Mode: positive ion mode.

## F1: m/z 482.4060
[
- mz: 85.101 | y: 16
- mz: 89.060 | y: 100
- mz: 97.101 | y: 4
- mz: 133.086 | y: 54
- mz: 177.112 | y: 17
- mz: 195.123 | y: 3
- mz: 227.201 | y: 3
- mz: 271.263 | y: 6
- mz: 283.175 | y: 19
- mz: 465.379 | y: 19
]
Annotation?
Fragments with one fitting formula: 133.086 C6H13O3+, 89.060 C4H9O2+, 85.101 C6H13+. Commonly read as 133.086 (polyethylene glycol unit), 89.060 (polyethylene glycol unit), though other structures fit. Retention time: 11.1 min.

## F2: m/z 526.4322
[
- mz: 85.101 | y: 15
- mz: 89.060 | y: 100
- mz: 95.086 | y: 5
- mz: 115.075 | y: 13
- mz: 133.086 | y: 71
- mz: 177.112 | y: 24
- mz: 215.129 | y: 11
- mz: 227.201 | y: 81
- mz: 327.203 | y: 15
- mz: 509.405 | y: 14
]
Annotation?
Fragments with one fitting formula: 133.086 C6H13O3+, 115.075 C6H11O2+, 89.060 C4H9O2+, 85.101 C6H13+. Commonly read as 133.086 (polyethylene glycol unit), 89.060 (polyethylene glycol unit), though other structures fit. Retention time: 11.1 min.

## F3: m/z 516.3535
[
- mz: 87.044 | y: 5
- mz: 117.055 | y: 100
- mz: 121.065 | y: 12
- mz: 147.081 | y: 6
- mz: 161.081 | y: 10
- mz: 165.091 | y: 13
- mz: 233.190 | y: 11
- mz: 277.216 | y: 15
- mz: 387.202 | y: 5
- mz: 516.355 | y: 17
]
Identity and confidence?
Fragments with one fitting formula: 165.091 C10H13O2+, 161.081 C7H13O4+, 121.065 C8H9O+, 117.055 C5H9O3+, 87.044 C4H7O2+. Retention time: 10.9 min.

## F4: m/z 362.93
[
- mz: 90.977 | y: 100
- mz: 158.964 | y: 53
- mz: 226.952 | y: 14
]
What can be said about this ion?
Reads as salt cluster ion (C2H9O10SNa6+). Retention time: 11.8 min.

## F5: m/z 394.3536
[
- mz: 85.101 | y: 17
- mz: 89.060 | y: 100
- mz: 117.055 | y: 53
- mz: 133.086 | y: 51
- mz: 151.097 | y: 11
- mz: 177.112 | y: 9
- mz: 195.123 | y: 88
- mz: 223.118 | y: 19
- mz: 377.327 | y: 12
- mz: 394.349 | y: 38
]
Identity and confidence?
Fragments with one fitting formula: 151.097 C6H15O4+, 133.086 C6H13O3+, 117.055 C5H9O3+, 89.060 C4H9O2+, 85.101 C6H13+. Commonly read as 133.086 (polyethylene glycol unit), 89.060 (polyethylene glycol unit), though other structures fit. Retention time: 11.1 min.

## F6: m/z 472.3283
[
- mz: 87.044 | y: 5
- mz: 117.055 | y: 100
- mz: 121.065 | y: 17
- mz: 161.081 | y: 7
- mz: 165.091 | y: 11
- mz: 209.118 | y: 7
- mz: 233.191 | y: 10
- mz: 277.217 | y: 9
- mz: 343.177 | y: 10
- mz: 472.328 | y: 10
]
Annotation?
Fragments with one fitting formula: 165.091 C10H13O2+, 161.081 C7H13O4+, 121.065 C8H9O+, 117.055 C5H9O3+. Retention time: 11.3 min.

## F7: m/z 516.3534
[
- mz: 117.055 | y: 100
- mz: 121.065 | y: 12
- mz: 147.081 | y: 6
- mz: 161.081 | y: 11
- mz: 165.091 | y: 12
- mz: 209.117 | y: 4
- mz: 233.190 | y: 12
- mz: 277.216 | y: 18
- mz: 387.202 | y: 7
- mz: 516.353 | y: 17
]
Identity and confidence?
Fragments with one fitting formula: 165.091 C10H13O2+, 161.081 C7H13O4+, 121.065 C8H9O+, 117.055 C5H9O3+. Retention time: 10.7 min.

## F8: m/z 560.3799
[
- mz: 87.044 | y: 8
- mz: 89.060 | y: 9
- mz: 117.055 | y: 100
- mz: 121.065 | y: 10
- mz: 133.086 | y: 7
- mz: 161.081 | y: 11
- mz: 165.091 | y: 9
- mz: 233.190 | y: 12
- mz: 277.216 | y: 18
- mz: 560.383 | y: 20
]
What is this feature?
Fragments with one fitting formula: 165.091 C10H13O2+, 161.081 C7H13O4+, 133.086 C6H13O3+, 121.065 C8H9O+, 117.055 C5H9O3+, 89.060 C4H9O2+, 87.044 C4H7O2+. Retention time: 10.9 min.

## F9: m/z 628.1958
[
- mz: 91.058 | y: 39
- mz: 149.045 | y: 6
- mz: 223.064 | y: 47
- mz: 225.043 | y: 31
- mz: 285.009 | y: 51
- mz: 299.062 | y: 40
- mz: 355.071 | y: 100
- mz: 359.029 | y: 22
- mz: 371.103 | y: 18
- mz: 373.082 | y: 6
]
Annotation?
Reads as siloxane background ion. Retention time: 11.6 min.

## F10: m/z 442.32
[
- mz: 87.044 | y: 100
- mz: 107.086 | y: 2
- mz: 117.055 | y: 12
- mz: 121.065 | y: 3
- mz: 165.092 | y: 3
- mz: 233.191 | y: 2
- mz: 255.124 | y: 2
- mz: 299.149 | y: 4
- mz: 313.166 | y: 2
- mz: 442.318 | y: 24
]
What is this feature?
Fragments with one fitting formula: 117.055 C5H9O3+, 87.044 C4H7O2+. Retention time: 10.8 min.

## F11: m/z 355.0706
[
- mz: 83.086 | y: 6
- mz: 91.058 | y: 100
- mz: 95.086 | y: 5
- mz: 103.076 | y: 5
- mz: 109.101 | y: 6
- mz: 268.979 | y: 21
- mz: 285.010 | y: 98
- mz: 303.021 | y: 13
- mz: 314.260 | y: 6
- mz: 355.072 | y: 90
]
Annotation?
Fragments with one fitting formula: 109.101 C8H13+, 95.086 C7H11+, 83.086 C6H11+. Retention time: 11.2 min.

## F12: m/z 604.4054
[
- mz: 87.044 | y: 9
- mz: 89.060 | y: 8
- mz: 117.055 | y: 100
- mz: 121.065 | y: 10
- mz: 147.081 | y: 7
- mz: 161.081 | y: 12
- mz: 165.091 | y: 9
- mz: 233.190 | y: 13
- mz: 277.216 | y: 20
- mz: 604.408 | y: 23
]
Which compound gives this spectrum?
Fragments with one fitting formula: 165.091 C10H13O2+, 161.081 C7H13O4+, 121.065 C8H9O+, 117.055 C5H9O3+, 89.060 C4H9O2+, 87.044 C4H7O2+. Retention time: 10.8 min.

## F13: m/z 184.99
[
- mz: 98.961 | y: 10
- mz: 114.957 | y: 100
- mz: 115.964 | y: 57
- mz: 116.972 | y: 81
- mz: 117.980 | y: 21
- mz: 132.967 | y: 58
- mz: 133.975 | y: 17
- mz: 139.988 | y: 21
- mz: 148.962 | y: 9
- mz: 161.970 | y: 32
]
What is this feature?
Reads as inorganic or metal-containing ion. Retention time: 11.5 min.

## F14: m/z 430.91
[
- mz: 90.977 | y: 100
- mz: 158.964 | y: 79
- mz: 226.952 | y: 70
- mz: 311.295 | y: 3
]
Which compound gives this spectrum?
Reads as inorganic or metal-containing ion. Retention time: 11.8 min.

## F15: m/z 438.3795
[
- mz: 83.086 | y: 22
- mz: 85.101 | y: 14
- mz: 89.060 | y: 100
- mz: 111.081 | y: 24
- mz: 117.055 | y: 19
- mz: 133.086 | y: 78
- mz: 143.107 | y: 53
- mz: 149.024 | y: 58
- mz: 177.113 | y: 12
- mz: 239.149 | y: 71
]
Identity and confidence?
Fragments with one fitting formula: 143.107 C8H15O2+, 133.086 C6H13O3+, 117.055 C5H9O3+, 111.081 C7H11O+, 89.060 C4H9O2+, 85.101 C6H13+, 83.086 C6H11+. Commonly read as 133.086 (polyethylene glycol unit), 89.060 (polyethylene glycol unit), though other structures fit. Retention time: 11.1 min.

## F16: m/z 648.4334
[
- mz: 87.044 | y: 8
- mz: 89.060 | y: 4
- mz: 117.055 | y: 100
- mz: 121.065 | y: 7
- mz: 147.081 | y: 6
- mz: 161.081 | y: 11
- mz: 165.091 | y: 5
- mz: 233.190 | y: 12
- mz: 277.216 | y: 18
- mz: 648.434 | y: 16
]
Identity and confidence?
Fragments with one fitting formula: 161.081 C7H13O4+, 121.065 C8H9O+, 117.055 C5H9O3+, 87.044 C4H7O2+. Retention time: 10.7 min.

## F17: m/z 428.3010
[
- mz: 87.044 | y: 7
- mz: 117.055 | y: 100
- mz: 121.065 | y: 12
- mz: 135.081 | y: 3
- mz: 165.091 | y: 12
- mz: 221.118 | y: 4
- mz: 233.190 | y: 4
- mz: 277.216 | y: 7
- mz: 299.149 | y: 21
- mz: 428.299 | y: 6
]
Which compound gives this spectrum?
Fragments with one fitting formula: 165.091 C10H13O2+, 121.065 C8H9O+, 117.055 C5H9O3+, 87.044 C4H7O2+. Retention time: 11.0 min.

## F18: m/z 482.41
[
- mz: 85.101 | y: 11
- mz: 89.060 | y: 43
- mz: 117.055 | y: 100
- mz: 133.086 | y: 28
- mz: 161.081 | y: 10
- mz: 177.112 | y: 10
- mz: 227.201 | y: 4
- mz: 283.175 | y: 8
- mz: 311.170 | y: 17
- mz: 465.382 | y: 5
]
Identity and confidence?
Fragments with one fitting formula: 161.081 C7H13O4+, 133.086 C6H13O3+, 117.055 C5H9O3+, 89.060 C4H9O2+, 85.101 C6H13+. Commonly read as 133.086 (polyethylene glycol unit), 89.060 (polyethylene glycol unit), though other structures fit. Retention time: 10.9 min.

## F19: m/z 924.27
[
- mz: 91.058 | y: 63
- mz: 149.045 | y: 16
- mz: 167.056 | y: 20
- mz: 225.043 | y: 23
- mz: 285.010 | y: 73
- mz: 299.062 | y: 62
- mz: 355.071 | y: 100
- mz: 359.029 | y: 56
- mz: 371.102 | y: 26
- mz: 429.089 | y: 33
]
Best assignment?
Reads as siloxane background ion. Retention time: 11.4 min.

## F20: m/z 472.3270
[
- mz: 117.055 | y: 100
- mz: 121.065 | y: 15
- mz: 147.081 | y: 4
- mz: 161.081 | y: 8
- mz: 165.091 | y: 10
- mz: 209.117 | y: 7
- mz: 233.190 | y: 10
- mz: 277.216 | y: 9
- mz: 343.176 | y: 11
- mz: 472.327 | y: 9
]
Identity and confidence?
Fragments with one fitting formula: 165.091 C10H13O2+, 161.081 C7H13O4+, 121.065 C8H9O+, 117.055 C5H9O3+. Retention time: 10.8 min.

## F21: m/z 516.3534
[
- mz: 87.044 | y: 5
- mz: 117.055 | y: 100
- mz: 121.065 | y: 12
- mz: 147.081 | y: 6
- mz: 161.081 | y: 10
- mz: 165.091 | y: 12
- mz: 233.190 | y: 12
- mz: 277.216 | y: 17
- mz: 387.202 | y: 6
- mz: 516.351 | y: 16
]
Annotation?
Fragments with one fitting formula: 165.091 C10H13O2+, 161.081 C7H13O4+, 121.065 C8H9O+, 117.055 C5H9O3+, 87.044 C4H7O2+. Retention time: 10.8 min.

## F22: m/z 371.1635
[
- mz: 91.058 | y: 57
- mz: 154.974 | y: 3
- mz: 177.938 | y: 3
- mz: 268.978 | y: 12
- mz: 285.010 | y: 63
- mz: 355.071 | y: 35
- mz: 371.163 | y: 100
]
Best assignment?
Reads as siloxane background ion. Retention time: 11.8 min.

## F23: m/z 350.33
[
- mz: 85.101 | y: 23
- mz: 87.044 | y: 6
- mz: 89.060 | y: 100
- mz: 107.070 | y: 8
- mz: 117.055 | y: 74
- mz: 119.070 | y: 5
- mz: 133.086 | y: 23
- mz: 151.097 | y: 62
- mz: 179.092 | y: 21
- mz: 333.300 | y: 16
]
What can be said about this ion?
Fragments with one fitting formula: 133.086 C6H13O3+, 119.070 C5H11O3+, 117.055 C5H9O3+, 107.070 C4H11O3+, 89.060 C4H9O2+, 87.044 C4H7O2+, 85.101 C6H13+. Commonly read as 133.086 (polyethylene glycol unit), 89.060 (polyethylene glycol unit), though other structures fit. Retention time: 11.1 min.

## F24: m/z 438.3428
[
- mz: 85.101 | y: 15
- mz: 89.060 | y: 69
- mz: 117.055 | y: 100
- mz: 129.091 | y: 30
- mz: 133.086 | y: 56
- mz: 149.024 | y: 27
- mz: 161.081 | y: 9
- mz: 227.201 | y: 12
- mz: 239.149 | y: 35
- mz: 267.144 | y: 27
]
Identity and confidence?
Fragments with one fitting formula: 161.081 C7H13O4+, 133.086 C6H13O3+, 129.091 C7H13O2+, 117.055 C5H9O3+, 89.060 C4H9O2+, 85.101 C6H13+. Commonly read as 133.086 (polyethylene glycol unit), 89.060 (polyethylene glycol unit), though other structures fit. Retention time: 11.0 min.

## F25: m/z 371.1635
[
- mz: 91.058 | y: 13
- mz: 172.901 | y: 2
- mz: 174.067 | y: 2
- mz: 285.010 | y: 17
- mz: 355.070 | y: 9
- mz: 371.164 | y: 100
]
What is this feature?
Reads as siloxane background ion. A better scan would help confirm this. Retention time: 11.7 min.

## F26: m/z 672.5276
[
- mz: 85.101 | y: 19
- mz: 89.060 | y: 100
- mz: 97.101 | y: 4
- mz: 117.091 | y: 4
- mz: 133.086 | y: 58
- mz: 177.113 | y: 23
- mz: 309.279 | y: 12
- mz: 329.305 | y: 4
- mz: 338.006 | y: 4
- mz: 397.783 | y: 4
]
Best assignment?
Fragments with one fitting formula: 133.086 C6H13O3+, 89.060 C4H9O2+, 85.101 C6H13+. Commonly read as 133.086 (polyethylene glycol unit), 89.060 (polyethylene glycol unit), though other structures fit. Retention time: 11.3 min.

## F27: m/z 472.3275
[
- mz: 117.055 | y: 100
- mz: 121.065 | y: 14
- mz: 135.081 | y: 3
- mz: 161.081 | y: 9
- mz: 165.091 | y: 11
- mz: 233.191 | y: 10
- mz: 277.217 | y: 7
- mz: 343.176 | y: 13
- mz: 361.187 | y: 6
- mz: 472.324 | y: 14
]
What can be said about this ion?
Fragments with one fitting formula: 161.081 C7H13O4+, 121.065 C8H9O+, 117.055 C5H9O3+. Retention time: 11.5 min.

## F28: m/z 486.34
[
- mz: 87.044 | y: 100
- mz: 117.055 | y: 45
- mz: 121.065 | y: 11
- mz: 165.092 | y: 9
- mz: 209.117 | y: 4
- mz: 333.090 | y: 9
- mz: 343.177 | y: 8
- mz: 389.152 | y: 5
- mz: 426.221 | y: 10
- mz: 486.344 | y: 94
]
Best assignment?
Fragments with one fitting formula: 121.065 C8H9O+, 117.055 C5H9O3+, 87.044 C4H7O2+. Retention time: 10.8 min.

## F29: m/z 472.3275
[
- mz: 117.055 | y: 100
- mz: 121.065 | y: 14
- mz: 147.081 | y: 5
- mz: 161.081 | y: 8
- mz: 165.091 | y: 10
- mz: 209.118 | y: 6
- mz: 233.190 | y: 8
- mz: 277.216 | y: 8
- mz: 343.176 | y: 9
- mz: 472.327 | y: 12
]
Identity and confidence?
Fragments with one fitting formula: 165.091 C10H13O2+, 161.081 C7H13O4+, 121.065 C8H9O+, 117.055 C5H9O3+. Retention time: 11.1 min.

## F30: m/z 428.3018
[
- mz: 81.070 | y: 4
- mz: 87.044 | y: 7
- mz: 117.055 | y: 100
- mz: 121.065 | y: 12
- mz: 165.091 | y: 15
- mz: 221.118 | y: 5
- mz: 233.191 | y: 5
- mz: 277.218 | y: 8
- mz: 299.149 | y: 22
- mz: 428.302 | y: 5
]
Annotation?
Fragments with one fitting formula: 165.091 C10H13O2+, 121.065 C8H9O+, 117.055 C5H9O3+, 87.044 C4H7O2+. Retention time: 11.2 min.

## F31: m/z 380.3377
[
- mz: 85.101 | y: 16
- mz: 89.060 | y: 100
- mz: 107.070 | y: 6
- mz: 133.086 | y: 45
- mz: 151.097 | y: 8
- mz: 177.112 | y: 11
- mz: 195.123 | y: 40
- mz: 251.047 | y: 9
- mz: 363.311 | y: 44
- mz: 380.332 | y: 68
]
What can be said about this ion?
Fragments with one fitting formula: 151.097 C6H15O4+, 133.086 C6H13O3+, 107.070 C4H11O3+, 89.060 C4H9O2+, 85.101 C6H13+. Commonly read as 133.086 (polyethylene glycol unit), 89.060 (polyethylene glycol unit), though other structures fit. Retention time: 10.9 min.

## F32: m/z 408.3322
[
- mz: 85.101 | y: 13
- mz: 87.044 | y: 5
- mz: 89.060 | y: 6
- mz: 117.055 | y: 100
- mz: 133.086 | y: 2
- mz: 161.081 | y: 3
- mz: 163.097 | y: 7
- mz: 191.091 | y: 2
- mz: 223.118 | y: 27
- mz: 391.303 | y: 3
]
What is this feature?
Fragments with one fitting formula: 163.097 C7H15O4+, 117.055 C5H9O3+, 89.060 C4H9O2+, 85.101 C6H13+. Retention time: 11.0 min.

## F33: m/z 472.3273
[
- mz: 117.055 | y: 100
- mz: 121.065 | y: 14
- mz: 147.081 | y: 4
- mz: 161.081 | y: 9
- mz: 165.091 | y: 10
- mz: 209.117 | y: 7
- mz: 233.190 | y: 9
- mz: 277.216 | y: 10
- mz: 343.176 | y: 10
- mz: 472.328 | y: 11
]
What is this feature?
Fragments with one fitting formula: 165.091 C10H13O2+, 161.081 C7H13O4+, 121.065 C8H9O+, 117.055 C5H9O3+. Retention time: 11.0 min.

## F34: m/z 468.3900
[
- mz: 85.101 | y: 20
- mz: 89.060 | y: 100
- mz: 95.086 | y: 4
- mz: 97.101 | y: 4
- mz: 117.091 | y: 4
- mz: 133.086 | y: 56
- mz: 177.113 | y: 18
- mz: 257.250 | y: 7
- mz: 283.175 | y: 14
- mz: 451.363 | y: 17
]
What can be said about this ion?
Fragments with one fitting formula: 133.086 C6H13O3+, 89.060 C4H9O2+, 85.101 C6H13+. Commonly read as 133.086 (polyethylene glycol unit), 89.060 (polyethylene glycol unit), though other structures fit. Retention time: 10.9 min.

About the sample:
Source given for the study: environmental samples
Instrument: Q Exactive
Material: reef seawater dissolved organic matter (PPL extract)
Extract: solid-phase extraction (PPL)
Setting: coral reef, Moorea
Data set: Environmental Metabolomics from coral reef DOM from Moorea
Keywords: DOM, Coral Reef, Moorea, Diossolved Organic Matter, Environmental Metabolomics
